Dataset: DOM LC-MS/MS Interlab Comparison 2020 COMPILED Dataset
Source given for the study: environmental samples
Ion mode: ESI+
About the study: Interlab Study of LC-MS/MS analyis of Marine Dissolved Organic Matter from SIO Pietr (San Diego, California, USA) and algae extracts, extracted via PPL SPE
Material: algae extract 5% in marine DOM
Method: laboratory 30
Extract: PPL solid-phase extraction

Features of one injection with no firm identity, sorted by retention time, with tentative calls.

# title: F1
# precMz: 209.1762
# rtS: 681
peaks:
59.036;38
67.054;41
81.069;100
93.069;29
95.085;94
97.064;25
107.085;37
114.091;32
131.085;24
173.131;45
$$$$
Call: Formula: undetermined. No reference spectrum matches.

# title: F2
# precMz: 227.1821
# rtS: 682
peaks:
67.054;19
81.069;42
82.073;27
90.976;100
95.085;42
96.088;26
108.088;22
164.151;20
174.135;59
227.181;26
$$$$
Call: The ion is C13H24NO2+. What was isolated is the M+1 isotope of that ion.

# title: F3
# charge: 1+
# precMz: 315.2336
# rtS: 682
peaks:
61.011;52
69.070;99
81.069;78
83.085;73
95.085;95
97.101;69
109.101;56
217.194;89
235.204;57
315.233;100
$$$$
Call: Formula candidates: C18H35O2S+ 0.89. If right, neutral C18H34O2S, [M+H]+. If C18H35O2S+: assigned ions: 235.204 C16H27O+, 217.194 C16H25+, 109.101 C8H13+, 97.101 C7H13+, 95.085 C7H11+, 83.085 C6H11+, 81.069 C6H9+, 69.070 C5H9+, 61.011 C2H5S+. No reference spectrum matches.

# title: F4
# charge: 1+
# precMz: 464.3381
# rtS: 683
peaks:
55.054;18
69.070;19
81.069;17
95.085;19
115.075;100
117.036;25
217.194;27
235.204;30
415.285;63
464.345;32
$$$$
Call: Likely formula C24H46O5S ([M+NH4]+, ion C24H50NO5S+). Confidence 0.84.
Peak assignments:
- 55.054 = C4H7+
- 69.070 = C5H9+
- 81.069 = C6H9+
- 95.085 = C7H11+
- 115.075 = C6H11O2+
- 117.036 = C5H9OS+
- 217.194 = C16H25+
- 235.204 = C16H27O+
- 415.285 = C23H43O4S+ (loss of CH7NO)

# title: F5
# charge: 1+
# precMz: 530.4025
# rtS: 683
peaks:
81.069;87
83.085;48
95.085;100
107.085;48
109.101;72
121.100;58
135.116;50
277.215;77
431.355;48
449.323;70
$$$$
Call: Likely formula C29H52O7 ([M+NH4]+, ion C29H56NO7+). This scan alone may not settle the call. Confidence 0.90.
Peak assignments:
- 81.069 = C6H9+
- 83.085 = C6H11+
- 95.085 = C7H11+
- 107.085 = C8H11+
- 109.101 = C8H13+
- 121.100 = C9H13+
- 135.116 = C10H15+
- 277.215 = C18H29O2+
- 449.323 = C27H45O5+ (loss of C2H11NO2)

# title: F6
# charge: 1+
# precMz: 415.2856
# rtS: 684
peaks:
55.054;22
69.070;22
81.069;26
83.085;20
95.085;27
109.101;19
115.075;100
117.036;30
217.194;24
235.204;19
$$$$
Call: Formula candidates: C23H43O4S+ 0.51. If C23H43O4S+: main product ions: 235.204 C16H27O+, 217.194 C16H25+, 117.036 C5H9OS+, 115.075 C6H11O2+, 109.101 C8H13+, 95.085 C7H11+, 83.085 C6H11+, 81.069 C6H9+, 69.070 C5H9+, 55.054 C4H7+. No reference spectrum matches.

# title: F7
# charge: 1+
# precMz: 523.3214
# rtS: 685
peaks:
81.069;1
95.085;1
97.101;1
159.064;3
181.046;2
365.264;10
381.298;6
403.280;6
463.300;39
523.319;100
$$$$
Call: Likely formula C27H48O8 ([M+Na]+, ion C27H48NaO8+). Confidence 1.00.
Peak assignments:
- 159.064 = C7H11O4+
- 181.046 = C7H10NaO4+
- 365.264 = C20H38NaO4+
- 381.298 = C23H41O4+
- 403.280 = C23H40NaO4+
- 463.300 = C25H44NaO6+ (loss of C2H4O2)
- 523.319 = precursor
Structure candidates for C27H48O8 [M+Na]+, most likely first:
- 2,3-diacetyloxypropyl 12-acetyloxyoctadecanoate, CCCCCCC(CCCCCCCCCCC(=O)OCC(COC(C)=O)OC(C)=O)OC(C)=O (0.30)
- 1,3-diacetyloxypropan-2-yl 12-acetyloxyoctadecanoate, CCCCCCC(CCCCCCCCCCC(=O)OC(COC(C)=O)COC(C)=O)OC(C)=O (0.13)
- CCCCCCCC(CCCCCCCCCC(=O)OCC(COC(C)=O)OC(C)=O)OC(C)=O (0.10)
- 2,3-diacetyloxypropyl 10-acetyloxyoctadecanoate, CCCCCCCCC(CCCCCCCCC(=O)OCC(COC(C)=O)OC(C)=O)OC(C)=O (0.05)
- 2,3-diacetyloxypropyl 3-acetyloxyoctadecanoate, CCCCCCCCCCCCCCCC(CC(=O)OCC(COC(C)=O)OC(C)=O)OC(C)=O (0.04)
- other (0.38)

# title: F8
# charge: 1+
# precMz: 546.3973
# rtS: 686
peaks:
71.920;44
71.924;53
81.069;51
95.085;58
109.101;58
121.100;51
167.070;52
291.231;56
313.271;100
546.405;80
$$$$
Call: Formula candidates: C29H56NO8+ 0.70. If C29H56NO8+: fragments: 313.271 C19H37O3+, 291.231 C19H31O2+, 167.070 C9H11O3+, 121.100 C9H13+, 109.101 C8H13+, 95.085 C7H11+, 81.069 C6H9+. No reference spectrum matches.

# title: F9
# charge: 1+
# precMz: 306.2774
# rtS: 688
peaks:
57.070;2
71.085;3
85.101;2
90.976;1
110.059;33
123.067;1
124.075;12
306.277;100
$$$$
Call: [M+H]+ of C20H35NO; a weak lead is 4-(tetradecylamino)phenol, CCCCCCCCCCCCCCNc1ccc(O)cc1 or something close to it. Class: Organonitrogen compounds. Confidence 0.62.
Peak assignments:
- 57.070 = C4H9+
- 71.085 = C5H11+
- 85.101 = C6H13+
- 110.059 = C6H8NO+
- 124.075 = C7H10NO+
- 306.277 = precursor
Structure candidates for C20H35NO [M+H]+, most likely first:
- 4-(tetradecylamino)phenol, CCCCCCCCCCCCCCNc1ccc(O)cc1 (0.62)
- CCCCCCCCCCCCCNc1ccc(OC)cc1 (0.09)
- 4-(12-methyltridecylamino)phenol, CC(C)CCCCCCCCCCCNc1ccc(O)cc1 (0.08)
- other (0.21)

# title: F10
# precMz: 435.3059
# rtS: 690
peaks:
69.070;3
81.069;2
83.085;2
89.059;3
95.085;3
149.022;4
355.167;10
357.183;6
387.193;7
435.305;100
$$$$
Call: Likely formula C24H44O5 ([M+Na]+, ion C24H44NaO5+). Another ion of the same compound would help confirm this. Confidence 0.93.
Peak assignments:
- 69.070 = C5H9+
- 81.069 = C6H9+
- 83.085 = C6H11+
- 95.085 = C7H11+
- 435.305 = precursor

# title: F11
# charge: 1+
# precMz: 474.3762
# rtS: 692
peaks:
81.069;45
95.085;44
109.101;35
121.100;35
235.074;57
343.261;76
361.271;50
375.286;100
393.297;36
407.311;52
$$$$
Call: Likely formula C26H48O6 ([M+NH4]+, ion C26H52NO6+). This scan alone may not settle the call. Confidence 0.84.
Peak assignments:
- 81.069 = C6H9+
- 95.085 = C7H11+
- 109.101 = C8H13+
- 121.100 = C9H13+
- 343.261 = C23H35O2+
- 361.271 = C23H37O3+
- 393.297 = C24H41O4+ (loss of C2H11NO2)

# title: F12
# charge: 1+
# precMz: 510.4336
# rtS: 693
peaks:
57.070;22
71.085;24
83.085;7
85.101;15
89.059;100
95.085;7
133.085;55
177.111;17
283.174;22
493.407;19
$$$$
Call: [M+NH4]+ of C27H56O7; a weak lead is CCCCCCCCCCCCCCCOCCOCCOCCOCCOCCOCCO or something close to it. Class: Organooxygen compounds. Confidence 0.62.
Peak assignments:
- 57.070 = C4H9+
- 71.085 = C5H11+
- 83.085 = C6H11+
- 85.101 = C6H13+
- 95.085 = C7H11+
- 283.174 = C12H27O7+
- 493.407 = C27H57O7+ (loss of NH3)
Structure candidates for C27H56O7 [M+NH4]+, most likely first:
- CCCCCCCCCCCCCCCOCCOCCOCCOCCOCCOCCO (0.62)
- other (0.38)

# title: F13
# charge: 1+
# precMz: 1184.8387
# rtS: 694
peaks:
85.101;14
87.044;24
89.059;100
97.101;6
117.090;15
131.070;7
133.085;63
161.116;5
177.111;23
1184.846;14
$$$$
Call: Likely formula C58H118O22 ([M+NH4]+, ion C58H122NO22+). Confidence 0.75.
Peak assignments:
- 85.101 = C6H13+
- 87.044 = C4H7O2+
- 89.059 = C4H9O2+
- 97.101 = C7H13+
- 117.090 = C6H13O2+
- 131.070 = C6H11O3+
- 133.085 = C6H13O3+
- 161.116 = C8H17O3+
- 177.111 = C8H17O4+
- 1184.846 = precursor
Structure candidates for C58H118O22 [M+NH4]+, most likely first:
- CCCCCCCCCCCCCCCCOCCOCCOCCOCCOCCOCCOCCOCCOCCOCCOCCOCCOCCOCCOCCOCCOCCOCCOCCOCCOCCO (0.21)
- other (0.79)

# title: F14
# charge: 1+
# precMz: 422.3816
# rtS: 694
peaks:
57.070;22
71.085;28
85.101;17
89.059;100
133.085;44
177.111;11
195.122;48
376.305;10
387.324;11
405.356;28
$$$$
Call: [M+NH4]+ of C23H48O5; a weak lead is 2-[2-[2-(2-pentadecoxyethoxy)ethoxy]ethoxy]ethanol, CCCCCCCCCCCCCCCOCCOCCOCCOCCO or something close to it. Class: Organooxygen compounds. Confidence 0.69.
Peak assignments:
- 57.070 = C4H9+
- 71.085 = C5H11+
- 85.101 = C6H13+
- 195.122 = C8H19O5+
- 405.356 = C23H49O5+ (loss of NH3)
Structure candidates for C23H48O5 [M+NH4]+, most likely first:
- 2-[2-[2-(2-pentadecoxyethoxy)ethoxy]ethoxy]ethanol, CCCCCCCCCCCCCCCOCCOCCOCCOCCO (0.69)
- other (0.31)

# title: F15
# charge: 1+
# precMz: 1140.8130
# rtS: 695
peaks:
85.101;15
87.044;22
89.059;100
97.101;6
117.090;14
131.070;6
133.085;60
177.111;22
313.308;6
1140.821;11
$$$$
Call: [M+NH4]+ of C56H114O21; a weak lead is Polyethylene glycol cetyl ether, CCCCCCCCCCCCCCCCOCCOCCOCCOCCOCCOCCOCCOCCOCCOCCOCCOCCOCCOCCOCCOCCOCCOCCOCCOCCO or something close to it. Confidence 0.51.
Peak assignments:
- 85.101 = C6H13+
- 87.044 = C4H7O2+
- 89.059 = C4H9O2+
- 97.101 = C7H13+
- 117.090 = C6H13O2+
- 131.070 = C6H11O3+
- 133.085 = C6H13O3+
- 177.111 = C8H17O4+
- 313.308 = C20H41O2+
- 1140.821 = precursor
Structure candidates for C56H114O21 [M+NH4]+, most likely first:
- Polyethylene glycol cetyl ether, CCCCCCCCCCCCCCCCOCCOCCOCCOCCOCCOCCOCCOCCOCCOCCOCCOCCOCCOCCOCCOCCOCCOCCOCCOCCO (0.37)
- other (0.63)
